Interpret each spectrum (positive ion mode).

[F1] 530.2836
70.0655 55, 72.0811 44, 84.0810 35, 86.0966 64, 87.0442 54 <C4H7O2+>, 89.0598 85 <C4H9O2+>, 99.0442 32 <C5H7O2+>, 103.0390 100 <C4H7O3+>, 116.0706 32, 133.0860 48 <C6H13O3+>
-> Ion formula probably C22H44NO13+. This scan alone may not settle the call. Retention time: 2.3 min.

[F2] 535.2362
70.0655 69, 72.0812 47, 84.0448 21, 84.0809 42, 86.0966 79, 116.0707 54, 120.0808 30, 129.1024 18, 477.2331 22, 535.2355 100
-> Fragments with one fitting formula: 129.1024 C6H13N2O+, 120.0808 C8H10N+, 116.0707 C5H10NO2+, 86.0966 C5H12N+, 84.0809 C5H10N+, 84.0448 C4H6NO+, 72.0812 C4H10N+, 70.0655 C4H8N+. Retention time: 2.3 min.

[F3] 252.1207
81.0701 5 <C6H9+>, 84.0809 4 <C5H10N+>, 95.0856 4 <C7H11+>, 104.1071 6 <C5H14NO+>, 105.0700 3 <C8H9+>, 107.0856 3 <C8H11+>, 124.0758 8 <C7H10NO+>, 133.1013 4 <C10H13+>, 235.1081 21, 252.1206 100 <C11H19NNaO4+ precursor>
-> Ion formula C11H19NNaO4+; adduct and structure open. Another ion of the same compound would help confirm this. Retention time: 2.3 min.

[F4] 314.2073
70.0655 3 <C4H8N+>, 84.0558 6 <C3H6N3+>, 84.0810 4 <C5H10N+>, 86.0966 3 <C5H12N+>, 95.0856 2 <C7H11+>, 116.0709 2 <C5H10NO2+>, 172.1082 32 <C7H14N3O2+>, 173.1118 3, 279.1261 5, 314.2069 100 <C15H28N3O4+ precursor>
-> Ion formula probably C15H28N3O4+. Retention time: 2.3 min.
Ranked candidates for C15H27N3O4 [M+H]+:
CC(C)=CCCC(C(=O)O)C1CN(CC(O)CCO)C(=N)N1 35%
something else 65%

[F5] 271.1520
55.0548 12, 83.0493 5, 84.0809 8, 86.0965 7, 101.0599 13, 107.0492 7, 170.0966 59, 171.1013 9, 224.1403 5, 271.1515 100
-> Ion formula probably C17H20NO2+. What was isolated is the M+1 isotope of that ion. Retention time: 2.3 min.

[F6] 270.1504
55.0548 9 <C4H7+>, 83.0493 6 <C5H7O+>, 84.0809 10 <C5H10N+>, 86.0966 4 <C5H12N+>, 101.0598 14 <C5H9O2+>, 107.0492 4 <C7H7O+>, 170.0965 57 <C12H12N+>, 171.0998 7, 224.1404 5, 270.1486 100 <C17H20NO2+ precursor>
-> Ion formula probably C17H20NO2+. Retention time: 2.3 min.
Ranked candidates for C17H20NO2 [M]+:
O=C(O)CCCC[n+]1ccc(Cc2ccccc2)cc1 (in silico) 6%
O=C(O)CCCC[n+]1cccc(Cc2ccccc2)c1 (in silico) 6%
something else 88%

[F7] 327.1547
165.0745 17, 178.1227 23 <C11H16NO+>, 222.1127 55 <C12H16NO3+>, 224.1283 37 <C12H18NO3+>, 249.1234 26 <C13H17N2O3+ (C2H6O3 lost)>, 250.1072 100 <C13H16NO4+ (C2H7NO2 lost)>, 264.1229 26 <C14H18NO4+ (CH5NO2 lost)>, 267.1338 43 <C13H19N2O4+ (C2H4O2 lost)>, 274.1072 40 <C15H16NO4+ (2 H2O + NH3 lost)>, 292.1174 88 <C15H18NO5+ (H2O + NH3 lost)>
-> Ion formula probably C15H23N2O6+. Retention time: 2.3 min.

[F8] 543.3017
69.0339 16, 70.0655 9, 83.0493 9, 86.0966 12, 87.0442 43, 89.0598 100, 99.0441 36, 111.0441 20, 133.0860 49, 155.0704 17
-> Formula candidates: C25H43N4O9+, score 0.13. Fragments with one fitting formula: 155.0704 C8H11O3+, 133.0860 C6H13O3+, 111.0441 C6H7O2+, 99.0441 C5H7O2+, 89.0598 C4H9O2+, 87.0442 C4H7O2+, 86.0966 C5H12N+, 83.0493 C5H7O+, 70.0655 C4H8N+, 69.0339 C4H5O+. Retention time: 2.3 min.

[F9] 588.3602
70.0655 12, 86.0966 14, 87.0442 40 <C4H7O2+>, 89.0598 100 <C4H9O2+>, 99.0441 35 <C5H7O2+>, 111.0441 25 <C6H7O2+>, 133.0860 67 <C6H13O3+>, 155.0703 25 <C8H11O3+>, 177.1122 17 <C8H17O4+>, 543.3015 22 <C24H47O13+ (C2H7N lost)>
-> Ion C26H54NO13+, likely [M+NH4]+ of C26H50O13; structure open. Retention time: 2.3 min.

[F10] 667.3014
70.0655 22 <C4H8N+>, 124.0755 25 <C7H10NO+>, 140.0707 43 <C7H10NO2+>, 142.0864 100 <C7H12NO2+>, 164.0707 60 <C9H10NO2+>, 174.0549 22 <C10H8NO2+>, 182.0813 71 <C9H12NO3+>, 204.0657 41 <C11H10NO3+>, 313.1180 30 <C17H17N2O4+>, 345.1443 23 <C18H21N2O5+>
-> Ion formula probably C34H43N4O10+. Retention time: 2.3 min.

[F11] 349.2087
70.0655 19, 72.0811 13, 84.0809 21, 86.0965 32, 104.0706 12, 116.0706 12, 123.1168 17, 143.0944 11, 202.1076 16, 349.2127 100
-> Formula candidates: C14H29N4O6+, score 0.23. Fragments with one fitting formula: 123.1168 C9H15+, 116.0706 C5H10NO2+, 104.0706 C4H10NO2+, 86.0965 C5H12N+, 84.0809 C5H10N+, 72.0811 C4H10N+, 70.0655 C4H8N+. Retention time: 2.4 min.

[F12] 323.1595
124.0756 24 <C7H10NO+>, 136.0756 9 <C8H10NO+>, 164.0706 100 <C9H10NO2+>, 165.0741 10, 182.0811 86 <C9H12NO3+>, 183.0845 9
-> Ion formula probably C16H23N2O5+. Retention time: 2.4 min.

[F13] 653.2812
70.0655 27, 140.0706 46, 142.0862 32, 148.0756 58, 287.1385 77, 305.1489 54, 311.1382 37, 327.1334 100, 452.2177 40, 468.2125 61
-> Formula candidates: C36H40F3N2O6+, score 0.28. Fragments with one fitting formula: 70.0655 C4H8N+. Retention time: 2.4 min.

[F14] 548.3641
70.0654 12 <C4H8N+>, 72.0811 7 <C4H10N+>, 84.0808 6 <C5H10N+>, 86.0965 14 <C5H12N+>, 87.0442 8 <C4H7O2+>, 89.0598 100 <C4H9O2+>, 116.0706 8 <C5H10NO2+>, 133.0859 73 <C6H13O3+>, 177.1121 23 <C8H17O4+>, 503.3070 9 <C22H47O12+ (C2H7N lost)>
-> Ion formula probably C24H54NO12+. Retention time: 2.4 min.

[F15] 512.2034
70.0654 18 <C4H8N+>, 86.0965 25 <C5H12N+>, 140.0705 33 <C7H10NO2+>, 148.0757 31 <C9H10NO+>, 287.1385 48 <C16H19N2O3+>, 299.1383 28 <C17H19N2O3+>, 327.1335 100 <C18H19N2O4+>, 328.1374 22, 353.1132 24 <C19H17N2O5+>, 468.2134 18 <C25H30N3O6+ (CO2 lost)>
-> Ion formula probably C26H30N3O8+. Retention time: 2.4 min.

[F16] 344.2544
72.0810 44 <C4H10N+>, 86.0965 100 <C5H12N+>, 87.0997 5, 185.1648 72 <C10H21N2O+>, 186.1682 8, 213.1598 31 <C11H21N2O2+>, 231.1703 6 <C11H23N2O3+>
-> [M+H]+ of C17H33N3O4; a weak lead is Val-Leu-Ile, CCC(C)C(NC(=O)C(CC(C)C)NC(=O)C(N)C(C)C)C(=O)O or something close to it. Class: Polypeptides. Retention time: 2.4 min.
Ranked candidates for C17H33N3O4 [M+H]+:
Val-Ile-Ile, CCC(C)C(NC(=O)C(NC(=O)C(N)C(C)C)C(C)CC)C(=O)O 6%
Val-Ile-Leu, CCC(C)C(NC(=O)C(N)C(C)C)C(=O)NC(CC(C)C)C(=O)O 4%
Val-Leu-Ile, CCC(C)C(NC(=O)C(CC(C)C)NC(=O)C(N)C(C)C)C(=O)O 3%
something else 87%

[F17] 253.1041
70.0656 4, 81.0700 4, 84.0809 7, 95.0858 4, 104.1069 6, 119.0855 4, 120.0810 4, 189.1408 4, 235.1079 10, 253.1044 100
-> Fragments with one fitting formula: 104.1069 C5H14NO+, 95.0858 C7H11+, 81.0700 C6H9+. Retention time: 2.4 min.

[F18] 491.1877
70.0655 9 <C4H8N+>, 72.0811 7 <C4H10N+>, 84.0809 7 <C5H10N+>, 86.0966 12 <C5H12N+>, 116.0706 9 <C5H10NO2+>, 120.0808 4 <C8H10N+>, 257.0896 100 <C12H14N2NaO3+>, 258.0926 13
-> Ion formula probably C24H28N4NaO6+. Retention time: 2.4 min.

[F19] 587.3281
69.0338 14 <C4H5O+>, 83.0492 9 <C5H7O+>, 87.0441 41 <C4H7O2+>, 89.0598 100 <C4H9O2+>, 99.0441 35 <C5H7O2+>, 103.0390 21 <C4H7O3+>, 111.0440 20 <C6H7O2+>, 133.0859 50 <C6H13O3+>, 155.0703 18 <C8H11O3+>, 177.1121 9 <C8H17O4+>
-> Ion C26H51O14+, likely [M+H]+ of C26H50O14; structure open. Retention time: 2.4 min.
Ranked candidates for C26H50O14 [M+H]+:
OCCOCCOCCOCCOCCOC1COC2C(OCCOCCOCCOCCOCCO)COC12 (in silico) 9%
O=C(CCCCC(=O)OCCOCCOCCOCCOCCO)OCCOCCOCCOCCOCCO (in silico) 4%
something else 87%

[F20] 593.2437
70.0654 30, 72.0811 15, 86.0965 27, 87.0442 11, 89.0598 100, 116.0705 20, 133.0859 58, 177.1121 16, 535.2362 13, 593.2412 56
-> Fragments with one fitting formula: 116.0705 C5H10NO2+, 89.0598 C4H9O2+, 87.0442 C4H7O2+, 86.0965 C5H12N+, 72.0811 C4H10N+, 70.0654 C4H8N+. Retention time: 2.4 min.

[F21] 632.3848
69.0338 10 <C4H5O+>, 70.0654 10, 87.0441 37 <C4H7O2+>, 89.0598 100 <C4H9O2+>, 99.0440 30 <C5H7O2+>, 111.0441 20 <C6H7O2+>, 133.0859 63 <C6H13O3+>, 155.0702 22 <C8H11O3+>, 177.1123 16 <C8H17O4+>, 587.3275 9 <C26H51O14+ (C2H7N lost)>
-> Ion formula probably C28H58NO14+. Retention time: 2.4 min.

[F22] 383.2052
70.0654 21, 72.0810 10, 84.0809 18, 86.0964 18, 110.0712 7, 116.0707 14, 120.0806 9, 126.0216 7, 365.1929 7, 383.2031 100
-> Formula candidates: C14H32N4O6P+, score 0.10. Fragments with one fitting formula: 120.0806 C8H10N+, 116.0707 C5H10NO2+, 110.0712 C5H8N3+, 86.0964 C5H12N+, 84.0809 C5H10N+, 72.0810 C4H10N+, 70.0654 C4H8N+. Retention time: 2.4 min.

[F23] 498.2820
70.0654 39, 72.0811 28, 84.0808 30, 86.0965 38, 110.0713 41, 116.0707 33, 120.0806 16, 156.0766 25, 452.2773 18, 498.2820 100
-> Formula candidates: C24H40N3O8+, score 0.43. Losses from the precursor: CH2O2 to 452.2773. Fragments with one fitting formula: 156.0766 C6H10N3O2+, 120.0806 C8H10N+, 116.0707 C5H10NO2+, 110.0713 C5H8N3+, 86.0965 C5H12N+, 84.0808 C5H10N+, 72.0811 C4H10N+, 70.0654 C4H8N+. Retention time: 2.4 min.

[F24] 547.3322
87.0441 12 <C4H7O2+>, 89.0598 100 <C4H9O2+ (piece *CCOCCO)>, 90.0630 4, 103.0390 7 <C4H7O3+>, 133.0859 53 <C6H13O3+ (piece *CCOCCOCCO)>, 177.1122 11 <C8H17O4+ (piece *CCOCCOCCOCCO)>
-> Likely dodecaethylene glycol, OCCOCCOCCOCCOCCOCCOCCOCCOCCOCCOCCOCCO (C24H50O13, [M+H]+). Class: Organooxygen compounds. Retention time: 2.5 min.
Ranked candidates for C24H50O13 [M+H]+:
dodecaethylene glycol, OCCOCCOCCOCCOCCOCCOCCOCCOCCOCCOCCOCCO 83%
something else 17%

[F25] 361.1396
72.0811 36 <C4H10N+>, 86.0966 33 <C5H12N+>, 212.1071 26 <C14H14NO+>, 256.0966 63 <C15H14NO3+>, 258.1124 44 <C15H16NO3+>, 283.1075 28 <C16H15N2O3+ (C2H6O3 lost)>, 284.0905 100 <C16H14NO4+ (C2H7NO2 lost)>, 301.1175 36 <C16H17N2O4+ (C2H4O2 lost)>, 308.0909 44 <C18H14NO4+ (2 H2O + NH3 lost)>, 326.1020 79 <C18H16NO5+ (H2O + NH3 lost)>
-> Ion formula probably C18H21N2O6+. This spectrum alone may not be enough to confirm it. Retention time: 2.5 min.

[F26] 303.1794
69.0702 13 <C5H9+>, 73.0650 16 <C4H9O+>, 115.0753 91 <C6H11O2+>, 119.0855 40 <C9H11+>, 159.1168 64 <C12H15+>, 180.1018 15, 203.1430 100 <C14H19O+>, 204.1464 17, 221.1537 22 <C14H21O2+ (CH6O4 lost)>, 231.1379 12 <C15H19O2+ (H8O4 lost)>
-> Ion C15H27O6+, likely [M+H]+ of C15H26O6; structure open. Retention time: 2.5 min.

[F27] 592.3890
70.0655 12, 72.0810 6, 84.0809 6, 86.0965 10, 87.0442 10 <C4H7O2+>, 89.0598 100 <C4H9O2+>, 116.0705 8, 133.0859 69 <C6H13O3+>, 177.1123 22 <C8H17O4+>, 547.3325 5 <C24H51O13+ (C2H7N lost)>
-> Ion C26H58NO13+, likely [M+NH4]+ of C26H54O13; structure open. Class: Organooxygen compounds. Retention time: 2.5 min.
Ranked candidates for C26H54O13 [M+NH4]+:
CCOCCOCCOCCOCCOCCOCCOCCOCCOCCOCCOCCOCCO 43%
OCCOCCOCCOCCOCCOCCCCOCCOCCOCCOCCOCCOCCO 5%
something else 52%

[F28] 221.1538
69.0702 31 <C5H9+>, 73.0651 34 <C4H9O+>, 97.0648 12 <C6H9O+>, 115.0754 54 <C6H11O2+>, 119.0855 72 <C9H11+>, 121.1011 10 <C9H13+>, 159.1169 100 <C12H15+ (C2H6O2 lost)>, 160.1202 14, 161.1325 32 <C12H17+ (C2H4O2 lost)>, 203.1431 15 <C14H19O+ (H2O lost)>
-> Ion C14H21O2+, likely [M+H]+ of C14H20O2; structure open. Retention time: 2.5 min.

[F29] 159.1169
55.9349 5, 97.0076 5, 105.0699 5 <C8H9+ (C4H6 lost)>, 106.9919 5, 119.0855 7 <C9H11+ (C3H4 lost)>, 125.0025 12, 128.9507 5, 131.0856 11 <C10H11+ (C2H4 lost)>, 144.0934 20 <C11H12+•>, 159.1169 100 <C12H15+ precursor>
-> Ion formula probably C12H15+. Retention time: 2.5 min.

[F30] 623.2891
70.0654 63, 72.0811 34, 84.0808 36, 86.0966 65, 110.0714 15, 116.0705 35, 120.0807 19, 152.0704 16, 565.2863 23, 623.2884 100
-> Fragments with one fitting formula: 120.0807 C8H10N+, 116.0705 C5H10NO2+, 86.0966 C5H12N+, 84.0808 C5H10N+, 72.0811 C4H10N+, 70.0654 C4H8N+. Retention time: 2.5 min.

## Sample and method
Organism or sample type: Mus musculus
MS platform: Q Exactive
Study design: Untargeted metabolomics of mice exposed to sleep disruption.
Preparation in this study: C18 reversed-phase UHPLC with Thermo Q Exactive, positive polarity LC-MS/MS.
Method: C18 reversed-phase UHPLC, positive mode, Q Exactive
Treatment: sleep disruption (group not specified)
Strain: C57BL/6N
Study: ONR MouseStudy
Keywords: Sleep disruption
MassIVE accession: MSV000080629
